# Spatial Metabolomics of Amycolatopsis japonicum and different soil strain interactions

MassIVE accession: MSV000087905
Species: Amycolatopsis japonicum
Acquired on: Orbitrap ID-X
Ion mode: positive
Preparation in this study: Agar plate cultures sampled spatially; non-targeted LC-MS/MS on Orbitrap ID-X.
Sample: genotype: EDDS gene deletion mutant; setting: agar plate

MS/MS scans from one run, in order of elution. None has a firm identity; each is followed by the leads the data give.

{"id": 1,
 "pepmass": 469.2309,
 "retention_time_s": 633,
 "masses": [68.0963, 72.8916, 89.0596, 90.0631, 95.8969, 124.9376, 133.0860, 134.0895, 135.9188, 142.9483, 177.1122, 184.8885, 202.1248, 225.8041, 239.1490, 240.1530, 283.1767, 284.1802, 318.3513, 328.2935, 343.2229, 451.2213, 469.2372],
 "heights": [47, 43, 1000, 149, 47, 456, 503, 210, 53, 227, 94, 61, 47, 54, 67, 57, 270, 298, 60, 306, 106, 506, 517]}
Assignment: Low-mass fragments fit 133.0860 C6H13O3+, 89.0596 C4H9O2+.

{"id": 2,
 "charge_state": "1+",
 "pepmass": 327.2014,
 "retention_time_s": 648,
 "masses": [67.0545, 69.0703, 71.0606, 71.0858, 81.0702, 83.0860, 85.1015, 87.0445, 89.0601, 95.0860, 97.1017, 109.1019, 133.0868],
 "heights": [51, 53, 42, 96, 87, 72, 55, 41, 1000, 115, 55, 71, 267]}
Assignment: [M+H]+ of C14H30O8, probably heptaethylene glycol, OCCOCCOCCOCCOCCOCCOCCO.
Peak assignments: 133.0868 = C6H13O3+; 109.1019 = C8H13+; 97.1017 = C7H13+; 95.0860 = C7H11+; 89.0601 = C4H9O2+; 87.0445 = C4H7O2+; 85.1015 = C6H13+; 83.0860 = C6H11+; 81.0702 = C6H9+; 71.0858 = C5H11+; 69.0703 = C5H9+; 67.0545 = C5H7+
Chance of each structure for C14H30O8 [M+H]+: heptaethylene glycol, OCCOCCOCCOCCOCCOCCOCCO 0.83; none of these 0.17

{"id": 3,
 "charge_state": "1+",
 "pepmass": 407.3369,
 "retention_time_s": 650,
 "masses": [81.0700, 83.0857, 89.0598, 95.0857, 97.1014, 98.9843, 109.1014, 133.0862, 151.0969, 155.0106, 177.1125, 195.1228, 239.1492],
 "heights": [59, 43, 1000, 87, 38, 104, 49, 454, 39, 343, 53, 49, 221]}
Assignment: Likely Laureth-5, CCCCCCCCCCCCOCCOCCOCCOCCOCCO or a close isomer (C22H46O6, [M+H]+).
Peak assignments: 239.1492 = C10H23O6+; 195.1228 = C8H19O5+; 109.1014 = C8H13+; 95.0857 = C7H11+; 83.0857 = C6H11+; 81.0700 = C6H9+
Chance of each structure for C22H46O6 [M+H]+: Laureth-5, CCCCCCCCCCCCOCCOCCOCCOCCOCCO 0.70; CCCCCCCCC(C)CCOCCOCCOCCOCCOCCO 0.04; CCCCCCC(C)CCCCOCCOCCOCCOCCOCCO 0.03; none of these 0.23

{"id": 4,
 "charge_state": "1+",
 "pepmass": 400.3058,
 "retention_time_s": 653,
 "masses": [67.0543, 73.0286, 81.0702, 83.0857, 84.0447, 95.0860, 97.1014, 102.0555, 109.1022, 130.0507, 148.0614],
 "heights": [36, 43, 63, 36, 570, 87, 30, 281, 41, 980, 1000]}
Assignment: [M+H]+ of C22H41NO5; a weak lead is 2-(heptadecanoylamino)pentanedioic acid, CCCCCCCCCCCCCCCCC(=O)NC(CCC(=O)O)C(=O)O or something close to it. This structure is predicted, not taken from a compound database.
Peak assignments: 130.0507 = C5H8NO3+; 102.0555 = C4H8NO2+; 95.0860 = C7H11+; 84.0447 = C4H6NO+; 81.0702 = C6H9+; 73.0286 = C3H5O2+
Chance of each structure for C22H41NO5 [M+H]+: 2-(heptadecanoylamino)pentanedioic acid, CCCCCCCCCCCCCCCCC(=O)NC(CCC(=O)O)C(=O)O (in silico) 0.61; none of these 0.39

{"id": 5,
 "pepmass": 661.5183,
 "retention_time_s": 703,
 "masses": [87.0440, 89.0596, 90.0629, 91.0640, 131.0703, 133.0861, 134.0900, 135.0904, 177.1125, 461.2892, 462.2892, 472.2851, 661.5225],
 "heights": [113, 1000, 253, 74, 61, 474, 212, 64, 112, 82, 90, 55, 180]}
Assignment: Low-mass fragments fit 133.0861 C6H13O3+, 131.0703 C6H11O3+, 89.0596 C4H9O2+, 87.0440 C4H7O2+.

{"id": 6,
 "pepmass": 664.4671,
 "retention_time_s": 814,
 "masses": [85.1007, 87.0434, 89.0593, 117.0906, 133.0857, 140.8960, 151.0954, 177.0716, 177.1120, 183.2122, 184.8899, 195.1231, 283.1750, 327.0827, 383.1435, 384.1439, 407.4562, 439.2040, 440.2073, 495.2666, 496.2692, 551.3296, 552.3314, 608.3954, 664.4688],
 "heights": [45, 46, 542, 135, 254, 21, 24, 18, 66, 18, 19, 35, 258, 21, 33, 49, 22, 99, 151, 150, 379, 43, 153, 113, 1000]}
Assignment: Low-mass fragments fit 133.0857 C6H13O3+, 117.0906 C6H13O2+, 89.0593 C4H9O2+, 87.0434 C4H7O2+, 85.1007 C6H13+.
